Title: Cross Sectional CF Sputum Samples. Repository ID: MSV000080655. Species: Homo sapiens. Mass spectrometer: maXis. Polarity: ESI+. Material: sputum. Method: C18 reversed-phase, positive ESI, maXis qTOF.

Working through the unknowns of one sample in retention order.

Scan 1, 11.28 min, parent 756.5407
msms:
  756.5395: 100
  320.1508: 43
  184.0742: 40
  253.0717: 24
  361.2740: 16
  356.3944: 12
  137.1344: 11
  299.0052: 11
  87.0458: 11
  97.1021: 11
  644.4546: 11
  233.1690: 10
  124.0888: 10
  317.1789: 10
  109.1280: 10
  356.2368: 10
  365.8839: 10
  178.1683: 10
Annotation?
Small ions: 97.1021 C7H13+. No confident formula. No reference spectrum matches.

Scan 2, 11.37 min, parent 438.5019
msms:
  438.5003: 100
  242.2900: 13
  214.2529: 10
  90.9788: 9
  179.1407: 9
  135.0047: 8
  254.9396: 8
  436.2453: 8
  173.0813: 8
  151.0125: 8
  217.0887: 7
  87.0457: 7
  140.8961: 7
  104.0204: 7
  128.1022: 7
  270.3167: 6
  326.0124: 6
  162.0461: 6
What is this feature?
Tentative composition C30H64N+.

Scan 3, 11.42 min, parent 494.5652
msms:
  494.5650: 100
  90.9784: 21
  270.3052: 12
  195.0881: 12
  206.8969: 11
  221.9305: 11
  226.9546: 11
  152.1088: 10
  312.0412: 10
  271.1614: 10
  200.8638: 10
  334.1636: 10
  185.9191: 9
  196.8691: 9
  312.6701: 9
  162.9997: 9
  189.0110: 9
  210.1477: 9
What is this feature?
Tentative composition C34H72N+.

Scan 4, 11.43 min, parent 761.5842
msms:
  184.0722: 100  # C5H15NO4P+
  759.5702: 35
  761.5841: 18  # C41H82N2O8P+ precursor
  185.0754: 14
  161.1312: 12
  440.1150: 11
  135.1164: 11  # C10H15+
  588.4631: 10
  188.1129: 10
  117.0908: 10  # C6H13O2+
  105.9021: 9
  267.0882: 9  # C12H16N2O3P+
  107.0858: 9  # C8H11+
  309.7979: 8
  551.3569: 8
  621.4639: 8  # C32H66N2O7P+
  567.9810: 8
  255.0791: 8
Identity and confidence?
Tentative composition C41H82N2O8P+.

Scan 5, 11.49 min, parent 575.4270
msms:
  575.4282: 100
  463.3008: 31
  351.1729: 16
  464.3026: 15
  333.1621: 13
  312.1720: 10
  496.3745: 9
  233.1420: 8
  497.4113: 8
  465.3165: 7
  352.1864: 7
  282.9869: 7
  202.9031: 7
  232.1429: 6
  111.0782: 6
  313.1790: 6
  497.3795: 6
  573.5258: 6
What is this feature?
Tentative composition C33H60NaO6+. A better scan would help confirm this.

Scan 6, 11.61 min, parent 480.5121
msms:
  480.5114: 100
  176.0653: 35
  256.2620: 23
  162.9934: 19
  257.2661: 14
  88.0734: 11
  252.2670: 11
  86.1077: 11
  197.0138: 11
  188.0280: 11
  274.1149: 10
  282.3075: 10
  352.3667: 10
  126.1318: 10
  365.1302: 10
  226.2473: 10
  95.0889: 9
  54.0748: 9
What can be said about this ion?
Tentative composition C32H66NO+. A better scan would help confirm this.

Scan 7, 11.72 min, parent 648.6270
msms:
  264.2672: 100  # C18H34N+
  252.2671: 23  # C17H34N+
  265.2664: 17
  282.2830: 16
  81.0705: 12  # C6H9+
  337.1051: 12
  395.3649: 11
  162.9989: 11
  158.9609: 11
  318.9370: 11
  104.0122: 11
  190.0154: 10
  646.5247: 10
  131.1416: 10
  290.9646: 10
  312.8319: 10
  218.9302: 10
  97.1021: 9  # C7H13+
Which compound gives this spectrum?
C42H82NO3+; most likely C42H81NO3 as [M+H]+. No structure assigned. Likely class: Sphingolipids.

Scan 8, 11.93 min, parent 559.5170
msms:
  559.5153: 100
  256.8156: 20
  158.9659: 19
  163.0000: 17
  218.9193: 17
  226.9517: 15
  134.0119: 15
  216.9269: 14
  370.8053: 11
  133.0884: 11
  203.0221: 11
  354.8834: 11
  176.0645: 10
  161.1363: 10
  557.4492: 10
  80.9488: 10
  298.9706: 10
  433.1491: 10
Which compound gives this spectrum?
Tentative composition C34H68N2NaO2+. This ion alone may not settle the call.
